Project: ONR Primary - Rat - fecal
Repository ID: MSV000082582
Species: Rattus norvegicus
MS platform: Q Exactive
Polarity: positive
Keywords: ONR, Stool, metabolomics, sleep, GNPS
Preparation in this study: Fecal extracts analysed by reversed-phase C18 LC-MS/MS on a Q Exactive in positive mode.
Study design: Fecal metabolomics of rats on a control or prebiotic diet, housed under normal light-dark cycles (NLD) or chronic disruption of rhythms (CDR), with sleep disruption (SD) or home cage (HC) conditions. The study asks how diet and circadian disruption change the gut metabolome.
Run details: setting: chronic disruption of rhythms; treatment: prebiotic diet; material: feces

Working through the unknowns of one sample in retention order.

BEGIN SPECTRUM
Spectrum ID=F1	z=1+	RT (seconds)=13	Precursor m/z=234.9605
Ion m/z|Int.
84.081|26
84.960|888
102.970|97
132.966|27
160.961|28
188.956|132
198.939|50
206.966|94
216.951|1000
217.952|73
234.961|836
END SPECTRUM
Likely inorganic or metal-containing ion.

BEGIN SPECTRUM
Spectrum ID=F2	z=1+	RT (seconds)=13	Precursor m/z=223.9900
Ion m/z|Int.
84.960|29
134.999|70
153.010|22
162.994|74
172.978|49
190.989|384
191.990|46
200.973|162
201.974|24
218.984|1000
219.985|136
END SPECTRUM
Likely metal adduct ion.

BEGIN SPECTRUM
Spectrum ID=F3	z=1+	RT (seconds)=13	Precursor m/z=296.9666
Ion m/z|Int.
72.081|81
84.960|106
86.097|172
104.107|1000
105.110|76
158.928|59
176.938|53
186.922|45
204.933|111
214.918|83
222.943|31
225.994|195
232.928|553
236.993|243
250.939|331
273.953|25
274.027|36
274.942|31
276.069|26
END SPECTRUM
Likely inorganic or metal-containing ion.

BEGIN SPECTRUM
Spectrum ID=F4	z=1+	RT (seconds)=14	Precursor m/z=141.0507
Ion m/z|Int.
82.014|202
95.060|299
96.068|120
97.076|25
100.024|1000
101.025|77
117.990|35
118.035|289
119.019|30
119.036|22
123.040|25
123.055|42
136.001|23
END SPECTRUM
Probably not a sample metabolite as such: magnesium adduct ion, MgC4H9N2O2+.

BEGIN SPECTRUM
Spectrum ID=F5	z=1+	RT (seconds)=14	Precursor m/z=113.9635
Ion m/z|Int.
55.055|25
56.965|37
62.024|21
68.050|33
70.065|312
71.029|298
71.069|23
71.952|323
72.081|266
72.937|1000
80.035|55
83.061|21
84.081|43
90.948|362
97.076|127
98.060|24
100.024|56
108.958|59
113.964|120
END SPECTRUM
Probably not a sample metabolite as such: iron adduct ion, FeC2H4NO+.

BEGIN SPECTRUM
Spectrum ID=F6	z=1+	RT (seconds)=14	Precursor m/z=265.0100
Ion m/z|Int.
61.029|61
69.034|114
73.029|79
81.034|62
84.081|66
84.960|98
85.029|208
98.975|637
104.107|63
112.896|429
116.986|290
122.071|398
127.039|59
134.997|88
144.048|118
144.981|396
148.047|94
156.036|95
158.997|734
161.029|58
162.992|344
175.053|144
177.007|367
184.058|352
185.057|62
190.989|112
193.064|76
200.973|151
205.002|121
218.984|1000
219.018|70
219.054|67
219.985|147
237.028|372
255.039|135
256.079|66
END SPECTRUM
Likely inorganic or metal-containing ion. A better scan would help confirm this.

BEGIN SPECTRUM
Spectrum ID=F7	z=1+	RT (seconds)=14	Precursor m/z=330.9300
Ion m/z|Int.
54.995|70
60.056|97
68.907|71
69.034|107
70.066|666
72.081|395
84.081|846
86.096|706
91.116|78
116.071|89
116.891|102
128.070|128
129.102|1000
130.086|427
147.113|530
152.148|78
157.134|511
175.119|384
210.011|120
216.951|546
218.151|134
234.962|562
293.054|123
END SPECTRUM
By mass alone: 130.086 C6H12NO2+, 116.071 C5H10NO2+, 86.096 C5H12N+, 84.081 C5H10N+, 72.081 C4H10N+, 70.066 C4H8N+, 69.034 C4H5O+. Often a marker: 86.096 (leucine or isoleucine immonium), 84.081 (lysine or pipecolate immonium), 70.066 (proline immonium); isomers are possible.

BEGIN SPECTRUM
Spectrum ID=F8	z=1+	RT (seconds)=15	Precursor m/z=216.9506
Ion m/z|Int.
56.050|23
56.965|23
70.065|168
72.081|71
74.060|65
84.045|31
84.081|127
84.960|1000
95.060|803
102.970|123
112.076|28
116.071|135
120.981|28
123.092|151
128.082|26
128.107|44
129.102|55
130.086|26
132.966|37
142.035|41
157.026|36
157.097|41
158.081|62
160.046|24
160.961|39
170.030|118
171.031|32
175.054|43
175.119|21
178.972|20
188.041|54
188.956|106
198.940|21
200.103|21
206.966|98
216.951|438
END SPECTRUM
Likely inorganic or metal-containing ion. A better scan would help confirm this.

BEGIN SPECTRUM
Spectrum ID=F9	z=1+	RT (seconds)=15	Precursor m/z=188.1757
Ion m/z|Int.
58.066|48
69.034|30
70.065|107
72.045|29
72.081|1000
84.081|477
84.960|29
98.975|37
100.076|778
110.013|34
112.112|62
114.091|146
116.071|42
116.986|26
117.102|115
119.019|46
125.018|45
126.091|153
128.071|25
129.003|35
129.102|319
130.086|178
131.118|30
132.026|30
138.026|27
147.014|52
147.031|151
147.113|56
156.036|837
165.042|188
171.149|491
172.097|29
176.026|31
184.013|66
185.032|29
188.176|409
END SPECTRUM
[M+H]+ of C9H21N3O; best candidate, uncertain: N1-Acetylspermidine, CC(=O)NCCCNCCCCN. Class: Carboximidic acids and derivatives.
Possible structures for C9H21N3O [M+H]+ (probability): N1-Acetylspermidine, CC(=O)NCCCNCCCCN 58%; N8-Acetylspermidine, CC(=O)NCCCCNCCCN 5%; something else 37%
Fragment ions: 58.066: C3H8N+; 70.065: C4H8N+; 72.081: C4H10N+; 84.081: C5H10N+; 100.076: C5H10NO+; 112.112: C7H14N+; 114.091: C6H12NO+; 117.102: C5H13N2O+; 129.102: C6H13N2O+; 171.149: C9H19N2O+; 188.176: C9H22N3O+ (precursor)

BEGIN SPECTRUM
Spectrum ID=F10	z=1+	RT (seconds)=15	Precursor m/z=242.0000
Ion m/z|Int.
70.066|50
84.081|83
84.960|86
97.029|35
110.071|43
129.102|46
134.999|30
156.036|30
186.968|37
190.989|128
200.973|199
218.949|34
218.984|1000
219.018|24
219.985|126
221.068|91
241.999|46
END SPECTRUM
Likely inorganic or metal-containing ion.

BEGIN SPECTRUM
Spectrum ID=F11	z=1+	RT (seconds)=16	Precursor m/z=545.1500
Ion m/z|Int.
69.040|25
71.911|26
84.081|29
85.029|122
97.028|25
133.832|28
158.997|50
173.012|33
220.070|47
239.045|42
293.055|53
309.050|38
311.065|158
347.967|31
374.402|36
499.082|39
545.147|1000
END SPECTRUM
By mass alone: 97.028 C5H5O2+, 85.029 C4H5O2+, 84.081 C5H10N+. Often a marker: 84.081 (lysine or pipecolate immonium); isomers are possible.

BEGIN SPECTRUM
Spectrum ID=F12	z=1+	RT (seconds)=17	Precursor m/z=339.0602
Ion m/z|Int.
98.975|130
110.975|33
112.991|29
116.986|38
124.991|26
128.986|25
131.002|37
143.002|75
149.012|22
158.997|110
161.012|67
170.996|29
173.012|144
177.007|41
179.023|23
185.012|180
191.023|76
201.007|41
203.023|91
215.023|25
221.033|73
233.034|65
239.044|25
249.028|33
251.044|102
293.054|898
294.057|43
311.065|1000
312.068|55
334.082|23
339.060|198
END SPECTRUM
Likely metal adduct ion.

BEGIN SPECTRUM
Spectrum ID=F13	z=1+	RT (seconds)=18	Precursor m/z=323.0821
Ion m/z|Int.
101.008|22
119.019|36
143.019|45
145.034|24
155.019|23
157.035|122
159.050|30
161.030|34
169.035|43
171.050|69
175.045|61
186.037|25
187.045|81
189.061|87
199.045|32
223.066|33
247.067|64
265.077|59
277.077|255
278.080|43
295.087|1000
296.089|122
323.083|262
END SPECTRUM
Mass differences fit CO to 295.087, CH2O2 to 277.077. Candidate ion formulas, none certain: C9H15N4O9+ (score 0.11, explains 68%).

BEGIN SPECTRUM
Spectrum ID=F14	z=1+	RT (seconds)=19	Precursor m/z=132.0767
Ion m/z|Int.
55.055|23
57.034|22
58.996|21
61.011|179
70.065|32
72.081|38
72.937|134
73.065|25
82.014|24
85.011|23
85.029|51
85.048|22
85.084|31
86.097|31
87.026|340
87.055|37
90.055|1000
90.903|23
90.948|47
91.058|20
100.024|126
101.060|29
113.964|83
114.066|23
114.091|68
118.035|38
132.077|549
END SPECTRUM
[M+H]+ of C4H9N3O2; best candidate, uncertain: Creatine, CN(CC(=O)O)C(=N)N. Class: Carboxylic acids and derivatives.
Possible structures for C4H9N3O2 [M+H]+ (probability): Creatine, CN(CC(=O)O)C(=N)N 58%; 2-carbamimidamidopropanoic acid, CC(NC(=N)N)C(=O)O 4%; something else 38%
Fragment ions: 90.055: C3H8NO2+; 132.077: C4H10N3O2+ (precursor)

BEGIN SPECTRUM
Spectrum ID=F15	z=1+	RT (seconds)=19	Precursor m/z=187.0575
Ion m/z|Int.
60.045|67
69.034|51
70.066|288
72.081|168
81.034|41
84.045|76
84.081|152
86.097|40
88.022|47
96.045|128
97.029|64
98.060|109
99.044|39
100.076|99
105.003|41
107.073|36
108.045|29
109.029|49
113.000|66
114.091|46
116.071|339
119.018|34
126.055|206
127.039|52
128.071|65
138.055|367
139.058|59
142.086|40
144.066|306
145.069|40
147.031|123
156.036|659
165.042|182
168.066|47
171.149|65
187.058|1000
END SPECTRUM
By mass alone: 96.045 C5H6NO+, 84.045 C4H6NO+.

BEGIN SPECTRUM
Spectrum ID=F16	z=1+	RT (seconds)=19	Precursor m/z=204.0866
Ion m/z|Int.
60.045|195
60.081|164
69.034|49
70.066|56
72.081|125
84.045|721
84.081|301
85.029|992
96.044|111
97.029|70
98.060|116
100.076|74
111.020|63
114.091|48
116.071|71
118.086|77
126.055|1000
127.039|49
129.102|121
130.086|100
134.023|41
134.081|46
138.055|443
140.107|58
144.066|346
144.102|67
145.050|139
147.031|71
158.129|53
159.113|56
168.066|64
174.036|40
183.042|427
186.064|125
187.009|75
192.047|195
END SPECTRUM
[M+H-H2O]+ of C8H15NO6; best candidate, uncertain: N-acetylglucosamine, CC(=O)NC1C(O)OC(CO)C(O)C1O. Class: Organooxygen compounds.
Possible structures (probability): N-acetylglucosamine, CC(=O)NC1C(O)OC(CO)C(O)C1O as [M+H-H2O]+ 55%; N-Acetyl-glucopyranosylamine, CC(=O)NC1OC(CO)C(O)C(O)C1O as [M+H-H2O]+ 9%; CC1=NC2C(O1)OC(CO)C(O)C2O as [M+H]+ 3%; something else 33%
Fragment ions: 60.045: C2H6NO+; 60.081: C3H10N+; 69.034: C4H5O+; 70.066: C4H8N+; 72.081: C4H10N+; 84.045: C4H6NO+; 84.081: C5H10N+; 85.029: C4H5O2+; 96.044: C5H6NO+; 97.029: C5H5O2+; 98.060: C5H8NO+; 100.076: C5H10NO+; 114.091: C6H12NO+; 116.071: C5H10NO2+; 118.086: C5H12NO2+; 126.055: C6H8NO2+; 127.039: C6H7O3+; 130.086: C6H12NO2+; 134.023: C7H4NO2+; 134.081: C5H12NO3+; 138.055: C7H8NO2+; 144.066: C6H10NO3+; 145.050: C6H9O4+; 168.066: C8H10NO3+
